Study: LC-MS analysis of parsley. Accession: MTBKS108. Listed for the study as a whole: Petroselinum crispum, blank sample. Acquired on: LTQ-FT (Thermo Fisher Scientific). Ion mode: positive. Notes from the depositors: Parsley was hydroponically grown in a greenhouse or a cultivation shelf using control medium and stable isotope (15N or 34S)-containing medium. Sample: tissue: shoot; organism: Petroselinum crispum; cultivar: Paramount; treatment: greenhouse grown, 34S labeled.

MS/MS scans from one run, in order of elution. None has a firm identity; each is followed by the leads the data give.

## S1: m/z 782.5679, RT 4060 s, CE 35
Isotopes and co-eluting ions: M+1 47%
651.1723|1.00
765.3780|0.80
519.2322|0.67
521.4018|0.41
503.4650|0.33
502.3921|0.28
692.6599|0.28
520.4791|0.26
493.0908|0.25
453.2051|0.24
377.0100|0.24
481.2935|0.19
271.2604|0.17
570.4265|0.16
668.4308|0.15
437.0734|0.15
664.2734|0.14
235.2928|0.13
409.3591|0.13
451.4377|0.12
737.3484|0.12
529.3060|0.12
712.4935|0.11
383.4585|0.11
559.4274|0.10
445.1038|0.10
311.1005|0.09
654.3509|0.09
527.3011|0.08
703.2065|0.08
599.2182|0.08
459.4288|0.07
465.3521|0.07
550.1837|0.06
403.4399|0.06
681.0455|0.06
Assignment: Ion formula probably C44H81NO8P+. Some main peaks are unassigned, so the spectrum may be mixed.

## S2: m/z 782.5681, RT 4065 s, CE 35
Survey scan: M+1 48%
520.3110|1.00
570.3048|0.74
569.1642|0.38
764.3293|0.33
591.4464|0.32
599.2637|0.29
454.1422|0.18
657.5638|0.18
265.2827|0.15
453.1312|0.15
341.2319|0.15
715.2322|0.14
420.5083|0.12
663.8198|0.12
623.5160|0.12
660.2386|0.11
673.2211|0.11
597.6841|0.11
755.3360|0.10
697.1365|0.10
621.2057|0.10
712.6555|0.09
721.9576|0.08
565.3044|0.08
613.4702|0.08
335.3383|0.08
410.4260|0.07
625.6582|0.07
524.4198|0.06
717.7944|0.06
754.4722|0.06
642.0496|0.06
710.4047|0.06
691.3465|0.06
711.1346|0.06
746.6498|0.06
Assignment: Ion formula probably C44H81NO8P+. Some main peaks are unassigned, so the spectrum may be mixed.

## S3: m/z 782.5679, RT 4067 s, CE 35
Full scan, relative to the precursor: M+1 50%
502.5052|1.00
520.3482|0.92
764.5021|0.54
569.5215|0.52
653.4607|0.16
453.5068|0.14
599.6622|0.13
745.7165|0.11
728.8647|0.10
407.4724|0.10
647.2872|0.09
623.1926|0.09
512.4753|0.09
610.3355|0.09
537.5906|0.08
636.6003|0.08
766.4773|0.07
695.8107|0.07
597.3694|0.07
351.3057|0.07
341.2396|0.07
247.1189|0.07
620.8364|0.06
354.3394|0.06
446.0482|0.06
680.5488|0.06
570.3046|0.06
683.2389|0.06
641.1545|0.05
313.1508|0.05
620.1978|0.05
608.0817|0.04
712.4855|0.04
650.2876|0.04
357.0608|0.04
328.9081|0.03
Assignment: Ion formula probably C44H81NO8P+.

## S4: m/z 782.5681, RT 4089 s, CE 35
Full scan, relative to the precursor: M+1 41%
502.4662|1.00
520.4114|0.85 C28H59NO5P+
722.3768|0.24
763.7352|0.19
620.3990|0.18
666.0092|0.18
569.4888|0.15
261.0455|0.13
434.7194|0.12
395.3929|0.10
765.7165|0.09
720.5835|0.09
453.2880|0.09
597.5804|0.08 C38H77O4+ (C6H4NO4P lost)
589.0220|0.08
382.1050|0.08
570.4431|0.08
737.6392|0.08
766.6399|0.08
571.1440|0.07
599.5600|0.07 C37H75O5+ (C7H6NO3P lost)
606.2377|0.06
614.6480|0.06
647.1802|0.06
411.1524|0.06
303.1648|0.06
573.4675|0.06
593.6451|0.06
476.5638|0.06
454.4966|0.06 C30H64NO+
349.1228|0.06
692.6437|0.05
515.0045|0.05
596.0120|0.05
289.0563|0.04
529.6200|0.04
Assignment: A weak lead: PC 36:4, C44H80NO8P, [M+H]+.

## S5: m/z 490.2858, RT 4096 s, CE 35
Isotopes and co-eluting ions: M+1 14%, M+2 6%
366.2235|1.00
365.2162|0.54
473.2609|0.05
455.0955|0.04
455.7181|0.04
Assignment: Candidate ion formulas, none certain: C20H44NO12+ (64% of fragment height). If right, neutral C20H40O12, [M+NH4]+. Under C20H44NO12+: assigned ions: 473.2609 C20H41O12+, 365.2162 C17H33O8+.

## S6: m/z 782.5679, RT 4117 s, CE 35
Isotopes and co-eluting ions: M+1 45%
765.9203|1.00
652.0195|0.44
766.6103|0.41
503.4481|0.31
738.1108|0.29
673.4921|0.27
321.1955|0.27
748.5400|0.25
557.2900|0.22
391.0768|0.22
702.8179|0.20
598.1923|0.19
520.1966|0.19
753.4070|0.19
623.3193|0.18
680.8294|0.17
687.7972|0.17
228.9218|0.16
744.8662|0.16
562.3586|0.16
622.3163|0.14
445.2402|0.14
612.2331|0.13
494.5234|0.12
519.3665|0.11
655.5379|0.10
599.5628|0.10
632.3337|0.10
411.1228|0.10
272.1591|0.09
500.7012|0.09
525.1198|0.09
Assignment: Ion formula probably C44H81NO8P+. Some main peaks are unassigned, so the spectrum may be mixed.

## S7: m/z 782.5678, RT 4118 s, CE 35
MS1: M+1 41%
502.5367|1.00 C35H68N+
520.4128|0.51 C28H59NO5P+
501.9196|0.28
763.6366|0.20
701.9686|0.19
764.6196|0.17
746.1281|0.13
683.9716|0.12
638.4617|0.10
453.2806|0.09
355.9964|0.08
716.7538|0.07
650.2111|0.07
595.7578|0.07
533.9471|0.07
498.2858|0.07
529.3803|0.06
569.6851|0.06
602.3760|0.06
370.1751|0.05
570.5118|0.05 C34H68NO5+
476.3498|0.04 C25H51NO5P+
509.3528|0.04
581.1019|0.04
744.0037|0.04
362.2085|0.04
254.0417|0.03
617.5599|0.03
Assignment: Ion formula probably C44H81NO8P+.

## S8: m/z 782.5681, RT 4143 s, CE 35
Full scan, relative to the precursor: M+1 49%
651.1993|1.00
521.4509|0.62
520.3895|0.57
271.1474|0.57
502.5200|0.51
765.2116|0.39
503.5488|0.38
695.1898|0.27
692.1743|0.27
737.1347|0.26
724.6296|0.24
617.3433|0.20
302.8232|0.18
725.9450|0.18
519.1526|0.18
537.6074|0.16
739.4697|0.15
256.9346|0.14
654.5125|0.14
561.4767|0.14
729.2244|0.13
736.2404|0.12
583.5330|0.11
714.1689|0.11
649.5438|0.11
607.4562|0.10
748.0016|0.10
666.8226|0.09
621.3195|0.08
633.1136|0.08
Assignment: Ion formula probably C44H81NO8P+. Some main peaks are unassigned, so the spectrum may be mixed.
